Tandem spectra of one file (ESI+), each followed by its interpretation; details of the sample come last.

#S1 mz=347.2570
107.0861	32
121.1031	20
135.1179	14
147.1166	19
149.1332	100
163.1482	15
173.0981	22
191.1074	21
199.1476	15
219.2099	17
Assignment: Likely formula C22H34O3 ([M+H]+, ion C22H35O3+). RT = 7.8 min.
Structure candidates for C22H34O3 [M+H]+, most likely first: Volemolide, COC12CCC3(C)C(CCC3C(C)C=CC(C)C(C)C)C1=CC(=O)O2 (0.35); COC(=O)C1=CC(=O)CCC2(C)C1CCC2C(C)C=CC(C)C(C)C (0.05); Demethylincisterol A4, CCC(C=CC(C)C1CCC2C3=CC(=O)OC3(O)CCC21C)C(C)C (0.03); not listed (0.57)
Peak formulas, by exact mass: 107.0861 C8H11+; 135.1179 C10H15+; 147.1166 C11H15+; 149.1332 C11H17+; 163.1482 C12H19+; 191.1074 C12H15O2+; 199.1476 C15H19+; 219.2099 C16H27+

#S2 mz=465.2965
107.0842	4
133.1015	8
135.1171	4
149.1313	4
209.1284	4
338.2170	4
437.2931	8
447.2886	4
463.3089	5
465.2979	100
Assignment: Precursor loses H2O to 447.2886. Small ions: 135.1171 C10H15+, 133.1015 C10H13+. RT = 7.7 min

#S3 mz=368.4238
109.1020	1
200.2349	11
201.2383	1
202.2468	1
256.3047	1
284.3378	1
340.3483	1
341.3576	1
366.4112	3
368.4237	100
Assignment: The ion is C25H54N+. A better scan would help confirm this. RT = 7.7 min

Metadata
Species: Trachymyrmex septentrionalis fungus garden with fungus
Acquired on: maXis
Strain: JKS1884
Method: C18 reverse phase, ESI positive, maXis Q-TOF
Material: fungus garden
Extract: dichloromethane-methanol 2:1
Study: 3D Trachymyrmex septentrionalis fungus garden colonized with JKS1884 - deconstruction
